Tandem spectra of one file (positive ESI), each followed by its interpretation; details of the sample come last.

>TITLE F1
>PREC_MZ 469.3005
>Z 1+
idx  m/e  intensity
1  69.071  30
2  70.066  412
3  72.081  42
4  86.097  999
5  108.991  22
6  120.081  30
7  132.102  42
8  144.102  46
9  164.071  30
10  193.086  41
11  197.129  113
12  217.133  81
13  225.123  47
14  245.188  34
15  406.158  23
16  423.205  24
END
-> Small ions: 86.097 C5H12N+, 70.066 C4H8N+. Commonly read as 86.097 (leucine or isoleucine immonium), 70.066 (proline immonium), though other structures fit. Formula: undetermined. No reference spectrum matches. Observed at 10.1 min.

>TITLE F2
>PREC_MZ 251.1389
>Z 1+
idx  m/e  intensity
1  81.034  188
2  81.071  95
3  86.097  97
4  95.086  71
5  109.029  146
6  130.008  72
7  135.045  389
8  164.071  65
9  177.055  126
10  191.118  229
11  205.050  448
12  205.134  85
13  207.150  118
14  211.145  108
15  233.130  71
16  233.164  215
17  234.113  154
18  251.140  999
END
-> Ion formula probably C13H19N2O3+. (p = 0.81). Observed at 10.1 min.
Peak assignments: 251.140 C13H19N2O3+ precursor; 234.113 C13H16NO3+ loss of NH3; 233.130 C13H17N2O2+ loss of H2O; 207.150 C12H19N2O+ loss of CO2; 205.134 C12H17N2O+ loss of CH2O2; 191.118 C11H15N2O+ loss of C2H4O2; 177.055 C10H9O3+ loss of C3H10N2; 164.071 C9H10NO2+ loss of C4H9NO; 135.045 C8H7O2+; 109.029 C6H5O2+; 95.086 C7H11+; 86.097 C5H12N+; 81.071 C6H9+; 81.034 C5H5O+

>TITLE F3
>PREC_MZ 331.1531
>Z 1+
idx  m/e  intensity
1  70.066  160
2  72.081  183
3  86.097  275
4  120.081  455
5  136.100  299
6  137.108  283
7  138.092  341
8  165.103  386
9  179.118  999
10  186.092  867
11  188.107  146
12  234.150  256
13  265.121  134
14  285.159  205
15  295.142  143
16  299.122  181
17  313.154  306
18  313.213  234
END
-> Small ions: 165.103 C9H13N2O+, 138.092 C8H12NO+, 137.108 C8H13N2+, 120.081 C8H10N+, 86.097 C5H12N+, 72.081 C4H10N+, 70.066 C4H8N+. Commonly read as 120.081 (phenylalanine immonium), 86.097 (leucine or isoleucine immonium), 70.066 (proline immonium), though other structures fit. Formula: undetermined. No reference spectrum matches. Observed at 10.1 min.

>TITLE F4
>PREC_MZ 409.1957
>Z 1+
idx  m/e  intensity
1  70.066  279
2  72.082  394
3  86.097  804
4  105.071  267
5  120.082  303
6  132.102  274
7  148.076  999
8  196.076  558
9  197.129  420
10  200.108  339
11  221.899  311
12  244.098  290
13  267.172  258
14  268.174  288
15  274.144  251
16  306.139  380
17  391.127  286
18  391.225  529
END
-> Small ions: 132.102 C6H14NO2+, 120.082 C8H10N+, 105.071 C8H9+, 86.097 C5H12N+, 72.082 C4H10N+, 70.066 C4H8N+. Commonly read as 120.082 (phenylalanine immonium), 86.097 (leucine or isoleucine immonium), 70.066 (proline immonium), though other structures fit. Formula: undetermined. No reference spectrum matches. Observed at 10.1 min.

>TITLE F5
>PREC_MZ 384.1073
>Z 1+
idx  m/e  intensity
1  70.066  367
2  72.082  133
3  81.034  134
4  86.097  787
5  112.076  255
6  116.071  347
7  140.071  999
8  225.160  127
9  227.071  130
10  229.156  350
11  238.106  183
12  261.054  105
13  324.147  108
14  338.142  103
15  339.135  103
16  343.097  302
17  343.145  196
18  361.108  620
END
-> Small ions: 140.071 C7H10NO2+, 116.071 C5H10NO2+, 112.076 C6H10NO+, 86.097 C5H12N+, 81.034 C5H5O+, 72.082 C4H10N+, 70.066 C4H8N+. Commonly read as 86.097 (leucine or isoleucine immonium), 70.066 (proline immonium), though other structures fit. Formula: undetermined. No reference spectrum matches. Observed at 10.1 min.

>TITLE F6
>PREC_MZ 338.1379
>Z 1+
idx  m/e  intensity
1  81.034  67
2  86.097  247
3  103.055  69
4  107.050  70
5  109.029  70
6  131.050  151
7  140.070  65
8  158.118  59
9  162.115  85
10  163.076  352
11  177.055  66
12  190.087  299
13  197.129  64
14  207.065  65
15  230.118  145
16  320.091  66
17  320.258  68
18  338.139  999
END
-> Small ions: 109.029 C6H5O2+, 107.050 C7H7O+, 103.055 C8H7+, 86.097 C5H12N+, 81.034 C5H5O+. Commonly read as 86.097 (leucine or isoleucine immonium), though other structures fit. Tentative formulas, best first: C20H20NO4+ 0.45; C12H24N3O6S+ 0.08. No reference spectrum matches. Observed at 10.1 min.

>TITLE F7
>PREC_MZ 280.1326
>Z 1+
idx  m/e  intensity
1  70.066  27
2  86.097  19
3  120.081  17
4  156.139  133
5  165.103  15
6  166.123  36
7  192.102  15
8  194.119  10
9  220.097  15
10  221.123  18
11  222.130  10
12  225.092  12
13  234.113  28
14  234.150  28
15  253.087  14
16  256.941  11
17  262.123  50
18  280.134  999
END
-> Precursor loses H2O to 262.123. Small ions: 166.123 C10H16NO+, 156.139 C9H18NO+, 120.081 C8H10N+, 86.097 C5H12N+, 70.066 C4H8N+. Commonly read as 70.066 (proline immonium), though other structures fit. Formula: undetermined. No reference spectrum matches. Observed at 10.1 min.

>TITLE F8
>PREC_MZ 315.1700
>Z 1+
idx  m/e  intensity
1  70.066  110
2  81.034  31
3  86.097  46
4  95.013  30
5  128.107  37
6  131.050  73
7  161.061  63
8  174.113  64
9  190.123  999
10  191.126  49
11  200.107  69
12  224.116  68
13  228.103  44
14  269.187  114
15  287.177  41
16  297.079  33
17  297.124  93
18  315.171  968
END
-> Ion formula probably C18H23N2O3+. (p = 0.84). Observed at 10.1 min.
Peak assignments: 315.171 C18H23N2O3+ precursor; 287.177 C17H23N2O2+ loss of CO; 228.103 C14H14NO2+ loss of C4H9NO; 200.107 C13H14NO+; 190.123 C12H16NO+; 174.113 C8H16NO3+; 161.061 C10H9O2+; 131.050 C9H7O+; 86.097 C5H12N+; 70.066 C4H8N+

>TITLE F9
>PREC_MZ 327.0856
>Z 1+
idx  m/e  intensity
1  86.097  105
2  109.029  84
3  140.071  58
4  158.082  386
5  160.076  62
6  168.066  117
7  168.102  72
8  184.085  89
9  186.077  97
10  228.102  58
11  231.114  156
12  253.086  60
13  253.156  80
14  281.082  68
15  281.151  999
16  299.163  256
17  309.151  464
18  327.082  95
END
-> Small ions: 168.066 C8H10NO3+, 158.082 C7H12NO3+, 140.071 C7H10NO2+, 109.029 C6H5O2+, 86.097 C5H12N+. Formula: undetermined. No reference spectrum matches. Observed at 10.1 min.

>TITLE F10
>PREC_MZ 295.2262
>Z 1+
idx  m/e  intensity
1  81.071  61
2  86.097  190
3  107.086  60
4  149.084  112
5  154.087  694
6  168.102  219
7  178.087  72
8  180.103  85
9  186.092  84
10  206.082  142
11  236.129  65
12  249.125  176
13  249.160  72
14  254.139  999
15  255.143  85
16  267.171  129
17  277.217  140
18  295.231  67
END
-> Precursor loses H2O to 277.217. Small ions: 107.086 C8H11+, 86.097 C5H12N+, 81.071 C6H9+. Commonly read as 86.097 (leucine or isoleucine immonium), though other structures fit. Formula: undetermined. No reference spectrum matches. Observed at 10.1 min.

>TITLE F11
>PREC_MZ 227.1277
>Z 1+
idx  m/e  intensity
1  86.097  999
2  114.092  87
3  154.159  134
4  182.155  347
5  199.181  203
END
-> Small ions: 86.097 C5H12N+. Commonly read as 86.097 (leucine or isoleucine immonium), though other structures fit. Formula: undetermined. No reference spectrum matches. Observed at 10.1 min.

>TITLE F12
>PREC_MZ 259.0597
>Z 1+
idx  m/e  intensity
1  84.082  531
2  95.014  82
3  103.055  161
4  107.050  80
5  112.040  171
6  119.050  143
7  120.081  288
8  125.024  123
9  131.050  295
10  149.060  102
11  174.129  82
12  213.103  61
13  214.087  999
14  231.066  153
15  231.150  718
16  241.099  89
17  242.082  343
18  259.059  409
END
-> Precursor loses CO to 231.066. Small ions: 125.024 C6H5O3+, 112.040 C5H6NO2+, 107.050 C7H7O+, 103.055 C8H7+, 95.014 C5H3O2+, 84.082 C5H10N+. Commonly read as 84.082 (lysine or pipecolate immonium), though other structures fit. Formula: undetermined. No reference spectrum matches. Observed at 10.1 min.

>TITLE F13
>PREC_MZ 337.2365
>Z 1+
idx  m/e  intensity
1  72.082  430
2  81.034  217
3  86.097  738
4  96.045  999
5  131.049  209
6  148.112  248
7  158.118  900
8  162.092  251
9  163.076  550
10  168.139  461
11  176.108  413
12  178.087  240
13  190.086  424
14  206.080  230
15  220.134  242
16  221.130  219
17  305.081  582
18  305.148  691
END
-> Small ions: 158.118 C8H16NO2+, 148.112 C10H14N+, 96.045 C5H6NO+, 86.097 C5H12N+, 81.034 C5H5O+. Commonly read as 86.097 (leucine or isoleucine immonium), though other structures fit. Formula: undetermined. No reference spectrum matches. Observed at 10.1 min.

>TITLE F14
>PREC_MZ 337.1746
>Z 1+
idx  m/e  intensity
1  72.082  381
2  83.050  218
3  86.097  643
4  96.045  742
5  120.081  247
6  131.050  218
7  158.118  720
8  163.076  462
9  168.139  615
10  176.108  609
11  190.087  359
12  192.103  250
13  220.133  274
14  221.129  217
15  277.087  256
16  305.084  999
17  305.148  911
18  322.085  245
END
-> Small ions: 168.139 C10H18NO+, 158.118 C8H16NO2+, 120.081 C8H10N+, 96.045 C5H6NO+, 86.097 C5H12N+, 83.050 C5H7O+, 72.082 C4H10N+. Commonly read as 120.081 (phenylalanine immonium), 86.097 (leucine or isoleucine immonium), though other structures fit. Formula: undetermined. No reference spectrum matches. Observed at 10.1 min.

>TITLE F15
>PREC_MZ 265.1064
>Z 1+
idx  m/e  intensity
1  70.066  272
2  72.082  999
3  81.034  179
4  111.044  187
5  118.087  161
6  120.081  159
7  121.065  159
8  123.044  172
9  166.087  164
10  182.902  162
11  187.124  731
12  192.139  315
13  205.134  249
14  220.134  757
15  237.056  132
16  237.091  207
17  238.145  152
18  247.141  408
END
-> Small ions: 123.044 C7H7O2+, 121.065 C8H9O+, 120.081 C8H10N+, 118.087 C5H12NO2+, 111.044 C6H7O2+, 81.034 C5H5O+, 72.082 C4H10N+, 70.066 C4H8N+. Commonly read as 120.081 (phenylalanine immonium), 70.066 (proline immonium), though other structures fit. Formula: undetermined. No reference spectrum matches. Observed at 10.1 min.

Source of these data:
Source given for the study: cereal vinegar sediment (food)
Mass spectrometer: Q Exactive HF-X
Preparation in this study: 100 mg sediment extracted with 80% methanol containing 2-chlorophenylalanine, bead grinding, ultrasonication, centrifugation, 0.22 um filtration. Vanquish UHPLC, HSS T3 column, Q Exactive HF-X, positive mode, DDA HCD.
Method: positive mode, HSS T3, Q Exactive HF-X
Material: cereal vinegar sediment
Extract: 80% methanol
Dataset: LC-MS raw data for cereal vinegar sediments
